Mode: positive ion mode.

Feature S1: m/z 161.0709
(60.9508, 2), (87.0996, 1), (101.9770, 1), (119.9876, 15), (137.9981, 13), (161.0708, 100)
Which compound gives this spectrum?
Ion formula probably C9H9N2O+. Retention time: 0.4 min.

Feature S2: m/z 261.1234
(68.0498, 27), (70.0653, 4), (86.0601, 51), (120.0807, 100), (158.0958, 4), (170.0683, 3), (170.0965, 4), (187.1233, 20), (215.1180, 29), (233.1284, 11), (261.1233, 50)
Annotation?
Likely cyclo(-L-Phe-D-6-Hyp), O=C1C(Cc2ccccc2)N=C(O)C2(O)CCCN12 or a close isomer (C14H16N2O3, [M+H]+). Likely class: Carboxylic acids and derivatives. Retention time: 2.2 min.
Structure candidates for C14H16N2O3 [M+H]+, most likely first: cyclo(Phe-4-Hyp), O=C1C(Cc2ccccc2)N=C(O)C2CC(O)CN12, p=30% | cyclo(-L-Phe-D-6-Hyp), O=C1C(Cc2ccccc2)N=C(O)C2(O)CCCN12, p=22% | O=C1NC(Cc2ccccc2)C(=O)N2CCC(O)C12, p=8% | 3S-hydroxylcyclo(S-Pro-S-Phe), O=C1NC(Cc2ccccc2)C(=O)N2C(O)CCC12, p=6% | other, p=34%
Fragment ions: 68.0498 = C4H6N+ | 70.0653 = C4H8N+ | 86.0601 = C4H8NO+ | 120.0807 = C8H10N+ | 170.0965 = C12H12N+ (loss of C2H5NO3) | 187.1233 = C12H15N2+ (loss of C2H2O3) | 215.1180 = C13H15N2O+ (loss of CH2O2) | 233.1284 = C13H17N2O2+ (loss of CO) | 261.1233 = precursor

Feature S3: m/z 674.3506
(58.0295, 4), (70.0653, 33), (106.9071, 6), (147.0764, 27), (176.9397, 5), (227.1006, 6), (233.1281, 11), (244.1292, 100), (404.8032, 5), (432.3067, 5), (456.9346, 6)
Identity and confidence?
[M+H]+ of C32H47N7O9; a weak lead is CC(N)C(=O)NC(C(=O)N1CCCC1C(=O)NC(Cc1ccc(O)cc1)C(=O)N1CCCC1C(=O)NC(CCC(N)=O)C(=O)O)C(C)C or something close to it. Likely class: Carboxylic acids and derivatives. Retention time: 2.4 min.
Structure candidates for C32H47N7O9 [M+H]+, most likely first: CC(N)C(=O)NC(C(=O)N1CCCC1C(=O)NC(Cc1ccc(O)cc1)C(=O)N1CCCC1C(=O)NC(CCC(N)=O)C(=O)O)C(C)C, p=54% | other, p=46%
Fragment ions: 58.0295 = C2H4NO+ | 70.0653 = C4H8N+ | 147.0764 = C5H11N2O3+ | 233.1281 = C13H17N2O2+ | 244.1292 = C10H18N3O4+

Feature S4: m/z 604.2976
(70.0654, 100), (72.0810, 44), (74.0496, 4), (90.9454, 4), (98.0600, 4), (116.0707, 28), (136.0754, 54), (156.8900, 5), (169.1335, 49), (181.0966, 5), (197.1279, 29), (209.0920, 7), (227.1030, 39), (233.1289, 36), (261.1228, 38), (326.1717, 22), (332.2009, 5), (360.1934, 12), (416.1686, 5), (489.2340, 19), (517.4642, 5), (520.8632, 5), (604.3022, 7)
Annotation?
Likely beta-casochemotide-1, CC(C)C(NC(=O)C1CCCN1C(=O)C(N)Cc1ccc(O)cc1)C(=O)NC(CCC(=O)O)C(=O)N1CCCC1C(=O)O or a close isomer (C29H41N5O9, [M+H]+). Likely class: Polypeptides. Retention time: 2.5 min.
Structure candidates for C29H41N5O9 [M+H]+, most likely first: beta-casochemotide-1, CC(C)C(NC(=O)C1CCCN1C(=O)C(N)Cc1ccc(O)cc1)C(=O)NC(CCC(=O)O)C(=O)N1CCCC1C(=O)O, p=76% | other, p=24%
Fragment ions: 70.0654 = C4H8N+ | 72.0810 = C4H10N+ | 98.0600 = C5H8NO+ | 116.0707 = C5H10NO2+ | 136.0754 = C8H10NO+ | 169.1335 = C9H17N2O+ | 181.0966 = C9H13N2O2+ | 197.1279 = C10H17N2O2+ | 209.0920 = C10H13N2O3+ | 227.1030 = C10H15N2O4+ | 233.1289 = C13H17N2O2+ | 261.1228 = C14H17N2O3+ | 326.1717 = C15H24N3O5+ | 332.2009 = C23H26NO+ | 489.2340 = C24H33N4O7+ | 604.3022 = precursor

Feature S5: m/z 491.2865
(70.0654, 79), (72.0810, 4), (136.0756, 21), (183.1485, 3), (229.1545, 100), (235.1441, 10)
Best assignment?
Ion formula probably C25H39N4O6+. Retention time: 2.9 min.
Fragment ions: 70.0654 = C4H8N+ | 72.0810 = C4H10N+ | 136.0756 = C8H10NO+ | 229.1545 = C11H21N2O3+ | 235.1441 = C13H19N2O2+

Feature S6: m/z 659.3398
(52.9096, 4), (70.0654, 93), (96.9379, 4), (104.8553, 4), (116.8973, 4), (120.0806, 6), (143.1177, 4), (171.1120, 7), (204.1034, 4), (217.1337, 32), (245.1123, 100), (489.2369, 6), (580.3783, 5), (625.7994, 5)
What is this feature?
Likely CC(NC(=O)C(N)C(C)C)C(=O)N1CCCC1C(=O)NC(Cc1ccccc1)C(=O)N1CCCC1C(=O)NC(CCC(=O)O)C(=O)O or a close isomer (C32H46N6O9, [M+H]+). Likely class: Carboxylic acids and derivatives. Retention time: 2.9 min.
Structure candidates for C32H46N6O9 [M+H]+, most likely first: CC(NC(=O)C(N)C(C)C)C(=O)N1CCCC1C(=O)NC(Cc1ccccc1)C(=O)N1CCCC1C(=O)NC(CCC(=O)O)C(=O)O, p=73% | other, p=27%
Fragment ions: 70.0654 = C4H8N+ | 120.0806 = C8H10N+ | 143.1177 = C7H15N2O+ | 171.1120 = C8H15N2O2+ | 217.1337 = C13H17N2O+ | 245.1123 = C10H17N2O5+ | 489.2369 = C29H33N2O5+

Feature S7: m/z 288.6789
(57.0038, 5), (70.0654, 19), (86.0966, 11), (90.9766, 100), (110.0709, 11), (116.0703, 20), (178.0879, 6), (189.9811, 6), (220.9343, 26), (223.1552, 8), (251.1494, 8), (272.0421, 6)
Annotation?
Fragments with one fitting formula: 86.0966 C5H12N+, 70.0654 C4H8N+. Possible markers: 70.0654 (proline immonium). No formula scored well. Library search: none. Retention time: 3.0 min.

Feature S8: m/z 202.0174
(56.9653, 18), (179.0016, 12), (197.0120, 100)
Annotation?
Likely calcium adduct ion: CaC9H8NO2+. Retention time: 3.0 min.

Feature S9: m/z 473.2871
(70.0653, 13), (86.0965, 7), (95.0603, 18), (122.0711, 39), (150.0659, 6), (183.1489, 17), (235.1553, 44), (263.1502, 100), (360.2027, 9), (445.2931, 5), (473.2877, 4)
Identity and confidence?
Fragments with one fitting formula: 122.0711 C6H8N3+, 95.0603 C5H7N2+, 86.0965 C5H12N+, 70.0653 C4H8N+. Candidate ion formulas, none certain: C24H37N6O4+ 0.25. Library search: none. Retention time: 3.0 min.

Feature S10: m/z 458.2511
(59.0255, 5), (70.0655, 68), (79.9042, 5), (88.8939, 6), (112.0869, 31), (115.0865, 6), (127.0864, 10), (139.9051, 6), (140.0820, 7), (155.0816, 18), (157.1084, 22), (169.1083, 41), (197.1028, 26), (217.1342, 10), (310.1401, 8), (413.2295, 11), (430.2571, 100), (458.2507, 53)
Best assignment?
Ion formula probably C22H32N7O4+. Likely class: Carboxylic acids and derivatives. Retention time: 3.1 min.
Structure candidates for C22H31N7O4 [M+H]+, most likely first: N=C(N)NCCCC1NC(=O)CNC(=O)C2CCCN2C(=O)C(Cc2ccccc2)NC1=O (in silico), p=8% | N=C(N)NCCCC1NC(=O)C(Cc2ccccc2)NC(=O)C2CCCN2C(=O)CNC1=O (in silico), p=4% | other, p=88%
Fragment ions: 70.0655 = C4H8N+ | 112.0869 = C5H10N3+ | 115.0865 = C5H11N2O+ | 127.0864 = C6H11N2O+ | 140.0820 = C6H10N3O+ | 155.0816 = C7H11N2O2+ | 157.1084 = C6H13N4O+ | 169.1083 = C7H13N4O+ | 197.1028 = C8H13N4O2+ | 217.1342 = C13H17N2O+ | 310.1401 = C15H16N7O+ | 413.2295 = C21H29N6O3+ (loss of CH3NO) | 430.2571 = C21H32N7O3+ (loss of CO) | 458.2507 = precursor

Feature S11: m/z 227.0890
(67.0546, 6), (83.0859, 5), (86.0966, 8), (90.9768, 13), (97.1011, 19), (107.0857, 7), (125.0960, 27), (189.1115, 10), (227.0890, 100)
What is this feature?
Fragments with one fitting formula: 125.0960 C8H13O+, 97.1011 C7H13+, 83.0859 C6H11+, 67.0546 C5H7+. No formula scored well. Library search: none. Retention time: 3.1 min.

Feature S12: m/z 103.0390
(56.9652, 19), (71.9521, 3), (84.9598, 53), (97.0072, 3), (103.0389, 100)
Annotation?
C4H7O3+; most likely C4H6O3 as [M+H]+. No structure assigned. Retention time: 3.2 min.

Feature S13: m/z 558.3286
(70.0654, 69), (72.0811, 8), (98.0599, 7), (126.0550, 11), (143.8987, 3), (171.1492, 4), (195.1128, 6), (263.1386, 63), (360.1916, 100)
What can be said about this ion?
Likely CC(C)C(N)C(=O)NC(C(=O)N1CCCC1C(=O)N1CCCC1C(=O)NC(Cc1ccccc1)C(=O)O)C(C)C or a close isomer (C29H43N5O6, [M+H]+). Likely class: Polypeptides. Retention time: 3.2 min.
Structure candidates for C29H43N5O6 [M+H]+, most likely first: CC(C)C(N)C(=O)NC(C(=O)N1CCCC1C(=O)N1CCCC1C(=O)NC(Cc1ccccc1)C(=O)O)C(C)C, p=77% | other, p=23%
Fragment ions: 70.0654 = C4H8N+ | 72.0811 = C4H10N+ | 98.0599 = C5H8NO+ | 126.0550 = C6H8NO2+ | 195.1128 = C10H15N2O2+ | 263.1386 = C14H19N2O3+ | 360.1916 = C19H26N3O4+

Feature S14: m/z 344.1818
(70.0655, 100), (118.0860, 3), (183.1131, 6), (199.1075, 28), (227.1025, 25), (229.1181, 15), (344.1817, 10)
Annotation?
Likely Pro-Glu-Val, CC(C)C(NC(=O)C(CCC(=O)O)NC(=O)C1CCCN1)C(=O)O or a close isomer (C15H25N3O6, [M+H]+). Likely class: Carboxylic acids and derivatives. Retention time: 3.3 min.
Structure candidates for C15H25N3O6 [M+H]+, most likely first: Pro-Glu-Val, CC(C)C(NC(=O)C(CCC(=O)O)NC(=O)C1CCCN1)C(=O)O, p=77% | other, p=23%
Fragment ions: 70.0655 = C4H8N+ | 183.1131 = C9H15N2O2+ | 199.1075 = C9H15N2O3+ | 227.1025 = C10H15N2O4+ | 229.1181 = C10H17N2O4+ | 344.1817 = precursor

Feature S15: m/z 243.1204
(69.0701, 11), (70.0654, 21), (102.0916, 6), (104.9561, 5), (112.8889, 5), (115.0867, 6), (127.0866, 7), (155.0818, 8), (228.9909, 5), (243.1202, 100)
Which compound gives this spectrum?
Fragments with one fitting formula: 127.0866 C6H11N2O+, 115.0867 C5H11N2O+, 102.0916 C5H12NO+, 70.0654 C4H8N+, 69.0701 C5H9+. Possible markers: 70.0654 (proline immonium). No formula scored well. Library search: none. Retention time: 3.4 min.

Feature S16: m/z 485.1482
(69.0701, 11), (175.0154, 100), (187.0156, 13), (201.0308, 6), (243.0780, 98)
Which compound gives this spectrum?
Ion formula probably C22H31O8P2+. This ion alone may not settle the call. Retention time: 4.3 min.
Fragment ions: 69.0701 = C5H9+ | 175.0154 = C6H8O4P+ | 187.0156 = C7H8O4P+ | 201.0308 = C8H10O4P+ | 243.0780 = C11H16O4P+

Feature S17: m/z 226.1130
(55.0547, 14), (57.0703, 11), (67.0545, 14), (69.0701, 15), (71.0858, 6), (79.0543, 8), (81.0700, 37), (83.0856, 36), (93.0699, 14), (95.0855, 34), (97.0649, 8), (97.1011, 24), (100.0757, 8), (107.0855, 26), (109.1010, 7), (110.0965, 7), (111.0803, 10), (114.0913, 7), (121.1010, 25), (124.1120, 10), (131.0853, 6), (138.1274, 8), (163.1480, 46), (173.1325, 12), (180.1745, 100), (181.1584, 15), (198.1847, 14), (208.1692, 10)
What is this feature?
Fragments with one fitting formula: 163.1480 C12H19+, 71.0858 C5H11+, 57.0703 C4H9+, 55.0547 C4H7+. No formula scored well. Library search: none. Retention time: 4.4 min.

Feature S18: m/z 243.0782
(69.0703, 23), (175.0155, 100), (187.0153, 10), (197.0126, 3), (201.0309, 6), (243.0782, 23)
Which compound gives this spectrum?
C11H16O4P+; most likely C11H15O4P as [M+H]+. No structure assigned. Likely class: Organic phosphoric acids and derivatives. Retention time: 4.6 min.
Structure candidates for C11H15O4P [M+H]+, most likely first: CC1(C)COP(=O)(Oc2ccccc2)OC1, p=49% | CC1(C)CCOP(=O)(Oc2ccccc2)O1, p=8% | CC1CC(C)OP(=O)(Oc2ccccc2)O1, p=3% | other, p=40%
Fragment ions: 69.0703 = C5H9+ | 175.0155 = C6H8O4P+ (loss of C5H8) | 187.0153 = C7H8O4P+ (loss of C4H8) | 201.0309 = C8H10O4P+ (loss of C3H6) | 243.0782 = precursor

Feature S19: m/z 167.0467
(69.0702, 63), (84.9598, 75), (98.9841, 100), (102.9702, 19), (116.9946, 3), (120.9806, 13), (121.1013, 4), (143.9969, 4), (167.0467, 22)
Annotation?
Mass differences fit C5H8 to 98.9841, H3PO4 to 69.0702. Fragments with one fitting formula: 69.0702 C5H9+. No formula scored well. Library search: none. Retention time: 4.7 min.

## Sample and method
Source given for the study: environmental samples
Mass spectrometer: Q Exactive
Run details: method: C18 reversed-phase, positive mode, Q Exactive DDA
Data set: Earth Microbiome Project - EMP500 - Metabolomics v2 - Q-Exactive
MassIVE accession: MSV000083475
